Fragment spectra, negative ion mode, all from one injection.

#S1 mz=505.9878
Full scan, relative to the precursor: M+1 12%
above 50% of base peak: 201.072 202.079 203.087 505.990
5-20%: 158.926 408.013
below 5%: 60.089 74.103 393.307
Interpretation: Reads as copper adduct ion (CuC13H18N3O12Cl-). RT = 402 s Energy setting: 10.

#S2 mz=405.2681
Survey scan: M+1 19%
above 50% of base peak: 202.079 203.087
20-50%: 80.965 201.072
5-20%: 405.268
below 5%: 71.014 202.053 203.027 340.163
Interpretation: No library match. Formula candidates: C21H41O5S- (score 0.13, explains 81%). RT = 424 s Energy setting: 40.

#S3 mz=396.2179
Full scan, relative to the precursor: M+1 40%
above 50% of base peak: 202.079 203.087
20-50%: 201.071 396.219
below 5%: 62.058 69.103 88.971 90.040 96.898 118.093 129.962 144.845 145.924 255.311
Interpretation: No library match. Formula candidates: C24H30NO4- (score 0.91, explains 54%). If right, neutral C24H31NO4, [M-H]-. RT = 425 s Energy setting: 40.

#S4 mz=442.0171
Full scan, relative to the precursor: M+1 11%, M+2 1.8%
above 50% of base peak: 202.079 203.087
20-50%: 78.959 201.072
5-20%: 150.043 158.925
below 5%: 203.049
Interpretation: Reads as copper adduct ion (CuC14H19O12-). RT = 406 s Energy setting: 50.

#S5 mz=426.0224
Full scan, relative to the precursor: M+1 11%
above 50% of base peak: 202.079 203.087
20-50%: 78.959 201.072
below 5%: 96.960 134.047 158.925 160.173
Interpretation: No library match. Formula candidates: C16H13NO11P- (score 0.39, explains 81%). RT = 421 s Energy setting: 50.

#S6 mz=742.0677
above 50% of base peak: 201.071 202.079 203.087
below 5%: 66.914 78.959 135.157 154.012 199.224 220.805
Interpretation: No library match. Formula candidates: C35H20NO18- (score 0.39, explains 75%). RT = 401 s Energy setting: 30.

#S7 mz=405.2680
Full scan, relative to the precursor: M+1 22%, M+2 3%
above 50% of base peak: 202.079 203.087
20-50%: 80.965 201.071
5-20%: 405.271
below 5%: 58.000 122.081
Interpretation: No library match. Formula candidates: C21H41O5S- (score 0.47, explains 91%). RT = 414 s Energy setting: 40.

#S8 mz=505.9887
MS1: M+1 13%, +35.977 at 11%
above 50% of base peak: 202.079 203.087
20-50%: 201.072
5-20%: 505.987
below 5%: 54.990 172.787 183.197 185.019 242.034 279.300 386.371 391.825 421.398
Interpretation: Reads as copper adduct ion (CuC13H18N3O12Cl-). RT = 428 s Energy setting: 10.

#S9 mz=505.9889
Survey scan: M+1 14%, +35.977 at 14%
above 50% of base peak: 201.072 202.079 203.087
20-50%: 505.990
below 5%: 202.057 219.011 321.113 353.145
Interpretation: Reads as copper adduct ion (CuC13H18N3O12Cl-). RT = 412 s Energy setting: 10.

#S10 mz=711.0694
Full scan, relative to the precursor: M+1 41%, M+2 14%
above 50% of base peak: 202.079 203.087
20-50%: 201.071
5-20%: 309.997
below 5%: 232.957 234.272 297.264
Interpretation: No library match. Formula candidates: C28H23O22- (score 0.51, explains 84%). If right, neutral C28H24O22, [M-H]-. RT = 401 s Energy setting: 40.

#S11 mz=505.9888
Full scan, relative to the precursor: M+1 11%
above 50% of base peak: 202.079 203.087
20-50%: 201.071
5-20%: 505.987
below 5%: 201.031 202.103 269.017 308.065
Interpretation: Reads as copper adduct ion (CuC13H18N3O12Cl-). RT = 418 s Energy setting: 10.

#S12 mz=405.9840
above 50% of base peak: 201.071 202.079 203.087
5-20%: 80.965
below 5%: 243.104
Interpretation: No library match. Formula candidates: C16H10BrFN3O4- (score 0.60, explains 82%). If right, neutral C16H11BrFN3O4, [M-H]-. The spectrum may be mixed. RT = 421 s Energy setting: 40.

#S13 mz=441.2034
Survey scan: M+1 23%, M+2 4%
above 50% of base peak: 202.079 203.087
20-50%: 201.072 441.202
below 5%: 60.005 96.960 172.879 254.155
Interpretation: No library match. Formula candidates: C24H29N2O6- (score 0.44, explains 84%). RT = 413 s Energy setting: 40.

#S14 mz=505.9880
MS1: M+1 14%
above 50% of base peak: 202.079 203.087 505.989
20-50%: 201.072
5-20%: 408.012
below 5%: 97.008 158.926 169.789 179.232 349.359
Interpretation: Reads as copper adduct ion (CuC13H18N3O12Cl-). RT = 397 s Energy setting: 10.

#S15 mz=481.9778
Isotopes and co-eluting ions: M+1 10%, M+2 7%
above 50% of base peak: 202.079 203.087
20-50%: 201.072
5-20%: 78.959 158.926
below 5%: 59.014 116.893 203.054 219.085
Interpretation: The ion is C9H15N3O14P3-. Some main peaks are unassigned, so the spectrum may be mixed. RT = 419 s Energy setting: 40.

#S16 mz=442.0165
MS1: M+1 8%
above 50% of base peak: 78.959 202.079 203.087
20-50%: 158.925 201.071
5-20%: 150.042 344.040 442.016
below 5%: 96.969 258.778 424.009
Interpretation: Reads as copper adduct ion (CuC14H19O12-). RT = 401 s Energy setting: 50.

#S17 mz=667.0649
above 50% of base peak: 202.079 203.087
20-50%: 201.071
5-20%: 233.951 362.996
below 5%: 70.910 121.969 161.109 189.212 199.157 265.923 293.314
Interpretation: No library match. No formula scored well. RT = 422 s Energy setting: 40.

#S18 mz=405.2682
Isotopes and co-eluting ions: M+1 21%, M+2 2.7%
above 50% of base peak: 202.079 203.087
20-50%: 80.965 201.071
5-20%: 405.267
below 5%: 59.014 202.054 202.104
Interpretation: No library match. Formula candidates: C21H41O5S- (score 0.23, explains 86%). RT = 419 s Energy setting: 40.

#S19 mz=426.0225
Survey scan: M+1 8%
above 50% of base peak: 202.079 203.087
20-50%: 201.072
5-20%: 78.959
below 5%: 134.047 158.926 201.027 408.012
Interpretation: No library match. Formula candidates: C16H13NO11P- (score 0.44, explains 89%). RT = 426 s Energy setting: 50.

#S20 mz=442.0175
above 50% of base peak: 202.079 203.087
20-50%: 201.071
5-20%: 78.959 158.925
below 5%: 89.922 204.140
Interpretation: Reads as copper adduct ion (CuC14H19O12-). The spectrum may be mixed. RT = 417 s Energy setting: 50.

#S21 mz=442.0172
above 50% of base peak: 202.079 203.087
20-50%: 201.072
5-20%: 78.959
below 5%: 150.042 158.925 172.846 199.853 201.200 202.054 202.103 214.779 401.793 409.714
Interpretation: Reads as copper adduct ion (CuC14H19O12-). The spectrum may be mixed. RT = 412 s Energy setting: 50.

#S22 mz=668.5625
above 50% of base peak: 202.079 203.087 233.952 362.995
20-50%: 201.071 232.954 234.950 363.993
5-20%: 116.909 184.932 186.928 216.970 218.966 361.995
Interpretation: Reads as inorganic or metal-containing ion. The spectrum may be mixed. RT = 394 s Energy setting: 40.

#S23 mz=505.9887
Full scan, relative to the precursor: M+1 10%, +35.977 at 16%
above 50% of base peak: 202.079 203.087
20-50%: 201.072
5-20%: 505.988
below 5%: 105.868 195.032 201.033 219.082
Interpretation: Reads as copper adduct ion (CuC13H18N3O12Cl-). RT = 423 s Energy setting: 10.

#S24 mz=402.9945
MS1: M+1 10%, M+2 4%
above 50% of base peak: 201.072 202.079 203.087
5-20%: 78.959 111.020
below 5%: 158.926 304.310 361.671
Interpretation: The ion is C9H13N2O12P2-. Some main peaks are unassigned, so the spectrum may be mixed. RT = 404 s Energy setting: 50.

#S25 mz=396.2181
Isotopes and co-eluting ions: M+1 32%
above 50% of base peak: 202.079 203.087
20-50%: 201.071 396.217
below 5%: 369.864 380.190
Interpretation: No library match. Formula candidates: C24H30NO4- (score 0.85, explains 88%). If right, neutral C24H31NO4, [M-H]-. RT = 414 s Energy setting: 40.

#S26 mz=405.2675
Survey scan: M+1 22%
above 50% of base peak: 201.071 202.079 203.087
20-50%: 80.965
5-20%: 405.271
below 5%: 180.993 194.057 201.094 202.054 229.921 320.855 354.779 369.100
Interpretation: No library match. Formula candidates: C21H41O5S- (score 0.45, explains 69%). RT = 403 s Energy setting: 40.

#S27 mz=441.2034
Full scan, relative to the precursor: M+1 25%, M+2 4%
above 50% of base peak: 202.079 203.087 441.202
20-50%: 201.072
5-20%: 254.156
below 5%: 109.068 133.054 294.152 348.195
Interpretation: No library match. Formula candidates: C24H29N2O6- (score 0.45, explains 87%). RT = 418 s Energy setting: 40.

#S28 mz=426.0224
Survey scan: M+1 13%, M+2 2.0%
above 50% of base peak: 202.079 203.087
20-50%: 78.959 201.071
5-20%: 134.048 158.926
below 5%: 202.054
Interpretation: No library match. Formula candidates: C16H13NO11P- (score 0.43, explains 81%). RT = 416 s Energy setting: 50.

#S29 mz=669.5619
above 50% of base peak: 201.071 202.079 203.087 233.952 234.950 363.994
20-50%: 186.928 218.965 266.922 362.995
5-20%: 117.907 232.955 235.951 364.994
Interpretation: Reads as inorganic or metal-containing ion. The spectrum may be mixed. RT = 401 s Energy setting: 40.

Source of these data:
Instrument: Thermo Orbitrap Exploris 120
This injection: run type: pooled QC; material: Colon; chromatography: HILIC; Premier ZHILIC column (2.1 × 100 mm, 1.7 μm)
Data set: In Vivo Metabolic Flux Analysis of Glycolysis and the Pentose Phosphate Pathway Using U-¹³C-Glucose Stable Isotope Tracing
